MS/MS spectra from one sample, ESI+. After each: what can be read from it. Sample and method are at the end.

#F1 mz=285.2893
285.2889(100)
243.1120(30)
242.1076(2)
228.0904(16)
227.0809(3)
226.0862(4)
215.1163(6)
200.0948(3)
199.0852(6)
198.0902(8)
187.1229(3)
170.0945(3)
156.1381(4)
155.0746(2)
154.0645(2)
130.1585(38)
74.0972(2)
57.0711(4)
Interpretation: Tentative composition C17H37N2O+. Retention 128 s.

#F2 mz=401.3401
401.3415(100) "C27H45O2+ precursor"
383.3293(12) "C27H43O+"
365.3260(1)
365.3044(1)
299.2283(1)
283.1075(6)
241.1974(1)
227.1802(1) "C17H23+"
203.1724(1)
199.1455(1)
177.1320(1)
175.1502(1)
175.1091(1)
163.1439(1)
145.0951(2)
133.0986(2)
119.0868(2)
119.0808(1)
109.0650(5) "C7H9O+"
97.0647(3) "C6H9O+"
83.0483(1) "C5H7O+"
67.0571(1)
Interpretation: Likely formula C27H44O2 ([M+H]+, ion C27H45O2+). Likely class: Steroids and steroid derivatives. Retention 146 s.
Possible structures for C27H44O2 [M+H]+ (probability): alfacalcidol, C=C1C(=CC=C2CCCC3(C)C2CCC3C(C)CCCC(C)C)CC(O)CC1O 0.32 | cholesta-5,7-dien-3beta,24S-diol, CC(C)C(O)CCC(C)C1CCC2C3=CC=C4CC(O)CCC4(C)C3CCC21C 0.13 | cholesta-5,7-dien-3beta,4beta-diol, CC(C)CCCC(C)C1CCC2C3=CC=C4C(O)C(O)CCC4(C)C3CCC21C 0.08 | 7-alpha-hydroxy-4-cholesten-3-one, CC(C)CCCC(C)C1CCC2C3C(O)CC4=CC(=O)CCC4(C)C3CCC12C 0.08 | cholesta-5,7-dien-3beta,25-diol, CC(CCCC(C)(C)O)C1CCC2C3=CC=C4CC(O)CCC4(C)C3CCC21C 0.07 | none of these 0.32

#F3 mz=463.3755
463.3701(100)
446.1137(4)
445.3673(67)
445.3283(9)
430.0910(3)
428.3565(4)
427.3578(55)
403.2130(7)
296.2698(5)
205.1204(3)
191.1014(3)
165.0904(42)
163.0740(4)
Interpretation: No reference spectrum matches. Ranked ion formulas (unconfirmed): C29H51O4+ (score 0.91, explains 57%). The first would be C29H50O4 as [M+H]+. Under C29H51O4+: fragment formulas: 445.3673 C29H49O3+, 427.3578 C29H47O2+, 165.0904 C10H13O2+. Losses from the precursor: H2O to 445.3673. Retention 175 s.

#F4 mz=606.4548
606.4557(100) "C30H65NNaO9+ precursor"
589.4322(23) "C30H62NaO9+"
307.2630(72) "C20H35O2+"
Interpretation: Tentative composition C30H65NNaO9+. Another ion of the same compound would help confirm this. Retention 142 s.

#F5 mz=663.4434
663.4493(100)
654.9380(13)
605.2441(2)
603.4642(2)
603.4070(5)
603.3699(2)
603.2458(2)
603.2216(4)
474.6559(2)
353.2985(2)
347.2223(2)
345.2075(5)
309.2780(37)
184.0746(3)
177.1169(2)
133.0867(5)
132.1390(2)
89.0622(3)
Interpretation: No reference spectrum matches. No confident formula. By mass alone: 133.0867 C6H13O3+, 132.1390 C7H18NO+. Retention 132 s.

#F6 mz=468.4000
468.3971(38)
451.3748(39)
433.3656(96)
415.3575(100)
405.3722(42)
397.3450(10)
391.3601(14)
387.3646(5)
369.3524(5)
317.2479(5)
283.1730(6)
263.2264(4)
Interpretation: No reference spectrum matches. No confident formula. Losses from the precursor: NH3 to 451.3748, H2O + NH3 to 433.3656. Retention 144 s.

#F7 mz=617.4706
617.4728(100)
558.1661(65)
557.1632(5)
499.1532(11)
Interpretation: Tentative composition C36H66NaO6+. Another ion of the same compound would help confirm this. Retention 137 s.

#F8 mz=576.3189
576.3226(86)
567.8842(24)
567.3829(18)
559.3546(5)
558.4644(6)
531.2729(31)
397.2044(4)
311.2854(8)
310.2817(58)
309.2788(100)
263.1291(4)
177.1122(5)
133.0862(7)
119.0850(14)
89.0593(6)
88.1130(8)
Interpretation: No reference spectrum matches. No confident formula. By mass alone: 119.0850 C9H11+, 89.0593 C4H9O2+, 88.1130 C5H14N+. Retention 141 s.

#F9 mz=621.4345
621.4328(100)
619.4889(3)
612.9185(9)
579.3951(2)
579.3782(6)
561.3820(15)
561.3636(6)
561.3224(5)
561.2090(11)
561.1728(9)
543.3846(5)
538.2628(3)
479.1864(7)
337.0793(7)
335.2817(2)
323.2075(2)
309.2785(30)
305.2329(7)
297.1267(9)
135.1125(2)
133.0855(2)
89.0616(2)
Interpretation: Tentative composition C36H61O8+. Retention 142 s.

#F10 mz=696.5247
696.5239(100) "C36H74NO11+ precursor"
679.4972(18) "C36H71O11+"
309.2785(52) "C20H37O2+"
Interpretation: Tentatively CCCCCCCCC=CCCCCCCCC(=O)OCCOCCOCCOCCOCCOCCOCCOCCOCCO or a related isomer (C36H70O11, [M+NH4]+). Retention 181 s.
Possible structures for C36H70O11 [M+NH4]+ (probability): CCCCCCCCC=CCCCCCCCC(=O)OCCOCCOCCOCCOCCOCCOCCOCCOCCO 0.59 | none of these 0.41

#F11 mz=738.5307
738.5320(100) "C38H76NO12+ precursor"
736.1690(1)
729.9789(4)
721.5106(12) "C38H73O12+"
351.2928(2)
309.2813(4)
307.2642(29) "C20H35O2+"
133.0862(2) "C6H13O3+"
Interpretation: [M+NH4]+ of C38H72O12; probably CCCCCC=CCC=CCCCCCCCC(=O)OCCOCCOCCOCCOCCOCCOCCOCCOCCOCCO or a near isomer. Retention 132 s.

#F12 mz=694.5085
694.5052(100) "C36H72NO11+ precursor"
677.4807(13) "C36H69O11+"
634.4412(3)
579.5323(3)
307.2629(36) "C20H35O2+"
133.0852(2) "C6H13O3+"
Interpretation: Tentative composition C36H72NO11+. Retention 140 s.
Possible structures for C36H68O11 [M+NH4]+ (probability): CCCCCC=CCC=CCCCCCCCC(=O)OCCOCCOCCOCCOCCOCCOCCOCCOCCO (in silico) 0.20 | none of these 0.80

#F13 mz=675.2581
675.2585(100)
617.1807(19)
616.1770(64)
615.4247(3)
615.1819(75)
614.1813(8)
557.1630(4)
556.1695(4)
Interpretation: Tentative composition C33H50KO8P2+. Another ion of the same compound would help confirm this. Retention 173 s.

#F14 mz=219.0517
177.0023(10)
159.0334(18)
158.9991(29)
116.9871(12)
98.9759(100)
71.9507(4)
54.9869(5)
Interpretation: Likely metal adduct ion. Retention 182 s.

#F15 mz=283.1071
283.1088(100) "C16H15N2O3+ precursor"
255.1123(31) "C15H15N2O2+"
247.2472(7)
241.0964(71) "C14H13N2O2+"
239.0791(11)
227.1167(11) "C14H15N2O+"
226.0700(15)
224.0969(6)
213.1012(9) "C13H13N2O+"
212.0930(31) "C13H12N2O+•"
211.0796(26)
198.0755(12)
197.0731(14)
180.0789(15) "C10H12O3+•"
171.0169(11)
169.0770(7) "C11H9N2+"
168.0765(9)
167.0744(12)
162.9903(17)
114.9741(5)
114.9602(22)
102.9667(6)
Interpretation: Likely formula C16H14N2O3 ([M+H]+, ion C16H15N2O3+). Retention 184 s.

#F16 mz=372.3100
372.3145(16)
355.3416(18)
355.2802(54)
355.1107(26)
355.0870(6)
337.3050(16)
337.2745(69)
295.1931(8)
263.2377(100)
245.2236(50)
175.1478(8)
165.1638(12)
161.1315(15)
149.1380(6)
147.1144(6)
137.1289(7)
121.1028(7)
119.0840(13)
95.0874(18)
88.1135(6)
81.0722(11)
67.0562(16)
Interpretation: Tentative composition C21H42NO4+. This scan alone may not settle the call. Retention 136 s.

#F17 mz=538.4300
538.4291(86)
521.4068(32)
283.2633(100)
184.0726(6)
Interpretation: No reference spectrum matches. Ranked ion formulas (unconfirmed): C28H60NO8+ (score 0.78, explains 80%). The first would be C28H56O8 as [M+NH4]+. Under C28H60NO8+: assigned ions: 521.4068 C28H57O8+, 283.2633 C18H35O2+. Losses from the precursor: NH3 to 521.4068. Retention 172 s.

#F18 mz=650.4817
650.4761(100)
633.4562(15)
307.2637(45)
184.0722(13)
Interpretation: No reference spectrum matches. Ranked ion formulas (unconfirmed): C38H65N3NaO4+ (score 0.12, explains 83%). Losses from the precursor: NH3 to 633.4562. Retention 143 s.

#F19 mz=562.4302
562.4278(86) "C30H60NO8+ precursor"
545.4053(25) "C30H57O8+"
503.2546(10)
307.2635(100) "C20H35O2+"
Interpretation: [M+NH4]+ of C30H56O8; probably CCCCCC=CCC=CCCCCCCCC(=O)OCCOCCOCCOCCOCCOCCO or a near isomer. Retention 147 s.
Possible structures for C30H56O8 [M+NH4]+ (probability): CCCCCC=CCC=CCCCCCCCC(=O)OCCOCCOCCOCCOCCOCCO 0.71 | none of these 0.29

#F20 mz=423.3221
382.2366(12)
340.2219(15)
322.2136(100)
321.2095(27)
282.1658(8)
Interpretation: Ion formula C27H44NaO2+; adduct and structure open. Another ion of the same compound would help confirm this. Some main peaks are unassigned, so the spectrum may be mixed. Retention 144 s.

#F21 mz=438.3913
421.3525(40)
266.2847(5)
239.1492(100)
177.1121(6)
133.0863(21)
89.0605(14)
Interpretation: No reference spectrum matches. No confident formula. By mass alone: 133.0863 C6H13O3+, 89.0605 C4H9O2+. Possible markers: 133.0863 (polyethylene glycol unit). Retention 131 s.

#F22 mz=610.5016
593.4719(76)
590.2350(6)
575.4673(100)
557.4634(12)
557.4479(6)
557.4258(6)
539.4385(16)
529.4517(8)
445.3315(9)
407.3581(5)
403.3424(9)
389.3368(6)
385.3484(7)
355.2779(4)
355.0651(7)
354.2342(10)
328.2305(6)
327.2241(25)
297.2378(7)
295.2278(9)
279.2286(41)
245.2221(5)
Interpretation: Ion formula C36H68NO6+; adduct and structure open. This scan alone may not settle the call. Retention 142 s.

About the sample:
Source: Homo sapiens
Clinical group: Coats disease
Project: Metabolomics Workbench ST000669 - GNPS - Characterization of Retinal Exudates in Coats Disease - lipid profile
